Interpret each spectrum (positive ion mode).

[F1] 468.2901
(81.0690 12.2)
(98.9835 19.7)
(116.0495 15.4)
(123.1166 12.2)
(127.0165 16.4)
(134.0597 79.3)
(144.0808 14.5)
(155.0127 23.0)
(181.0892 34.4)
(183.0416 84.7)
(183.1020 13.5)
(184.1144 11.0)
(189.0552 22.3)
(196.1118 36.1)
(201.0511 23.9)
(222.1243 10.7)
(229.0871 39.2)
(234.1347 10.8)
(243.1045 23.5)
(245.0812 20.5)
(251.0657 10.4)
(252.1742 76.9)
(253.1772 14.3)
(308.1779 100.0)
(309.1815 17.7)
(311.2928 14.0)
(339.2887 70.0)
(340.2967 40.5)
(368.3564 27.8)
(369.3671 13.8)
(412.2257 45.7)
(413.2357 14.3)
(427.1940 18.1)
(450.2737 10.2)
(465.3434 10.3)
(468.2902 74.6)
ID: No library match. No formula scored well. Neutral losses: C4H8 to 412.2257. Fragments with one fitting formula: 144.0808 C10H10N+, 123.1166 C9H15+, 116.0495 C8H6N+, 81.0690 C6H9+. Elutes at 9.1 min.

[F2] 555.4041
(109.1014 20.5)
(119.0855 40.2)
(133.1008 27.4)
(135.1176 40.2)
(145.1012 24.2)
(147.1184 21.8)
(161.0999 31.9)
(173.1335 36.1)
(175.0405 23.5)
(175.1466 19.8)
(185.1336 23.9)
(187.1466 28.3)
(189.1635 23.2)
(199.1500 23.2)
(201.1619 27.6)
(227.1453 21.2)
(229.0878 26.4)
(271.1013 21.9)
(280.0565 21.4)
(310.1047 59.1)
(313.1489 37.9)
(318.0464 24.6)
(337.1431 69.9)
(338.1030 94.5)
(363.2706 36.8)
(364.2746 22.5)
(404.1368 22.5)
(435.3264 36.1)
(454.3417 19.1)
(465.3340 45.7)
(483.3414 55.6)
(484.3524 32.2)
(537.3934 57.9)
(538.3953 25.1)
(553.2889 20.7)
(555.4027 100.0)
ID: Tentative composition C35H55O5+. Elutes at 9.3 min.

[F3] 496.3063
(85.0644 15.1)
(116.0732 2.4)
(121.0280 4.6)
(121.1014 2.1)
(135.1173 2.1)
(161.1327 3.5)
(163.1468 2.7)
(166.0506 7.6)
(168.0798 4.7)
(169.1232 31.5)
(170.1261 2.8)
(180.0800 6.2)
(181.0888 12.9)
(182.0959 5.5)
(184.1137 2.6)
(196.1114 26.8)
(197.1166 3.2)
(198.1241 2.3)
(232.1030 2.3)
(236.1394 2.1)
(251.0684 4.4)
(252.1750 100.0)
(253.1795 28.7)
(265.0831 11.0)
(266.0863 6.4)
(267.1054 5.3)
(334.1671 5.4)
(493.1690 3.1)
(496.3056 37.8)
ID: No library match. Tentative formulas, best first: C23H47NO8P+ 0.08. Fragments with one fitting formula: 169.1232 C10H17O2+. Elutes at 9.1 min.

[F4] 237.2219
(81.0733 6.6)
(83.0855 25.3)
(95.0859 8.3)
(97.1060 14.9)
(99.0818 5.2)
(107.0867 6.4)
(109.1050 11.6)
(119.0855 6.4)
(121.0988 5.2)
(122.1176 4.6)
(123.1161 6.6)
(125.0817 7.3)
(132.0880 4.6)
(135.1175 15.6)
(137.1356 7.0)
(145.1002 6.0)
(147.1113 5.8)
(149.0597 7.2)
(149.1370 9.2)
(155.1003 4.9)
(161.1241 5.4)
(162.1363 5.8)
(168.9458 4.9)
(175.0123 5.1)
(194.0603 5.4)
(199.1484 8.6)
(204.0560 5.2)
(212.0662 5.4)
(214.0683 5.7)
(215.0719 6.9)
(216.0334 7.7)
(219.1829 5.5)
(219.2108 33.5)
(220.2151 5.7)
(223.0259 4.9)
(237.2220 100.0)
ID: The ion is C16H29O+. Elutes at 9.1 min.

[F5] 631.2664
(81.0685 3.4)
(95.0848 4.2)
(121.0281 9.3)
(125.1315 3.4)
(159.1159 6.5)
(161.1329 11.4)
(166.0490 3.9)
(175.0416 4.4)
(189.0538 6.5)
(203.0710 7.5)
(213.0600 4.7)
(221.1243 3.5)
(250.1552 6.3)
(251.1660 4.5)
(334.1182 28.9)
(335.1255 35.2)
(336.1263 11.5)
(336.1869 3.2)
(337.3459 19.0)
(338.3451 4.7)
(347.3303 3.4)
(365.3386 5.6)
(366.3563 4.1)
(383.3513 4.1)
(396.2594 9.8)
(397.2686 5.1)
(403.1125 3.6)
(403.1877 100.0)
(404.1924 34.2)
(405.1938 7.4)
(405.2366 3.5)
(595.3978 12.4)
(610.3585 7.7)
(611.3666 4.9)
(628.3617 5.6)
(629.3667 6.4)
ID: Likely formula C38H40O7 ([M+Na]+, ion C38H40NaO7+). Class: Coumarins and derivatives. This scan alone may not settle the call. (p = 0.75). Elutes at 9.3 min.
Annotated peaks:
m/z 95.0848 C7H11+
m/z 121.0281 C7H5O2+
m/z 159.1159 C12H15+
m/z 161.1329 C12H17+
m/z 189.0538 C11H9O3+
m/z 203.0710 C12H11O3+
m/z 335.1255 C19H20NaO4+
m/z 403.1877 C24H28NaO4+
Candidates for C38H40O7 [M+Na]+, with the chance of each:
C=CC(C)(C)c1cc2c(OC3CC(C)(C)Oc4ccc5ccc(=O)oc5c43)c3c(c(C(C)(C)C=C)c2oc1=O)OC(C)(C)C=C3 (in silico), p=10%
other, p=90%

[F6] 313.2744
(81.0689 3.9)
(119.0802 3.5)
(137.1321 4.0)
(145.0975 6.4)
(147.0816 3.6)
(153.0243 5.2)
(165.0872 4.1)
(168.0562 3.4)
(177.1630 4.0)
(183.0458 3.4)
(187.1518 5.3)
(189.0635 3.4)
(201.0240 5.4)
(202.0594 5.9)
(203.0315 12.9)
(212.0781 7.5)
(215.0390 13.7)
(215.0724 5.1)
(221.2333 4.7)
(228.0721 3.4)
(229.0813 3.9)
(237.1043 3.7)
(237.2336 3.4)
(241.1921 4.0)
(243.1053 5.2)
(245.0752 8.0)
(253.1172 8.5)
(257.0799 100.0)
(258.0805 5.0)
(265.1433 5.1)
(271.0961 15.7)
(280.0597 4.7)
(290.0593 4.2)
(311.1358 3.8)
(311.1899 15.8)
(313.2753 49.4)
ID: Tentative composition C19H37O3+. This scan alone may not settle the call. Elutes at 9.1 min.

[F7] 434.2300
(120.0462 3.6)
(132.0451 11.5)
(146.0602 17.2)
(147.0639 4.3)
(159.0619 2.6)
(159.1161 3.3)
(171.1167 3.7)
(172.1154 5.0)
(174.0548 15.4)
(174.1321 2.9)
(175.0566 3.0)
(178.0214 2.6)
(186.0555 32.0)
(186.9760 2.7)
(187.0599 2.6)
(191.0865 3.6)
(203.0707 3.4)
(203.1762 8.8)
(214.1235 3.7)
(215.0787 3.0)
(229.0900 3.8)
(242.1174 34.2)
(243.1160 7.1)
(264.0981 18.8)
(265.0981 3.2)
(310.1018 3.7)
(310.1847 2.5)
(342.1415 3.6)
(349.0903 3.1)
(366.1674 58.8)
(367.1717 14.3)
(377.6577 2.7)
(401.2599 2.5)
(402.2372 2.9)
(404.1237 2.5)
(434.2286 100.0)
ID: Tentative composition C23H28N7O2+. This scan alone may not settle the call. (p = 0.73). Elutes at 9.2 min.
Annotated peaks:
m/z 132.0451 C8H6NO+
m/z 146.0602 C9H8NO+
m/z 159.1161 C12H15+
m/z 171.1167 C13H15+
m/z 174.0548 C10H8NO2+
m/z 186.0555 C11H8NO2+
m/z 191.0865 C15H11+
m/z 214.1235 C14H16NO+
m/z 242.1174 C15H16NO2+
m/z 264.0981 C13H10N7+
m/z 265.0981 C16H13N2O2+
m/z 366.1674 C18H20N7O2+
m/z 434.2286 C23H28N7O2+ precursor
Candidates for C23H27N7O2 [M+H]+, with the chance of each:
CC(=O)c1cc2cnc(Nc3ccc(N4CCNCC4)cn3)nc2n(C2CCCC2)c1=O, p=24%
other, p=76%

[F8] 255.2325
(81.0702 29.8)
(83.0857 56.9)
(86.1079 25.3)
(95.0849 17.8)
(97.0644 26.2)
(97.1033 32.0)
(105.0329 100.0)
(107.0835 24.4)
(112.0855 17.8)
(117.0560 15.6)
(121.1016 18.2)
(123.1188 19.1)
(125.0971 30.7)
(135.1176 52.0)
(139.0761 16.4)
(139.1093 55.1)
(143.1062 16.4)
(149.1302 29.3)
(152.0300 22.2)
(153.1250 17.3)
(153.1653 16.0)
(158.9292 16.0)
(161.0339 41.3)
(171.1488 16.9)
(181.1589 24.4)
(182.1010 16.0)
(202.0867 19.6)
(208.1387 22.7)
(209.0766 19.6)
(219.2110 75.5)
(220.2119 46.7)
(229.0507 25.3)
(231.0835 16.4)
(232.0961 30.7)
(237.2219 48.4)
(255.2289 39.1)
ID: The ion is C16H31O2+. Elutes at 9.2 min.

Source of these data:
Source: Citrus sinensis
Mass spectrometer: maXis 4G
Preparation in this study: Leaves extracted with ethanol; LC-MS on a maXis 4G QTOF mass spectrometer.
Method: maXis 4G LC-MS
Material: leaf
Extract: ethanol
Data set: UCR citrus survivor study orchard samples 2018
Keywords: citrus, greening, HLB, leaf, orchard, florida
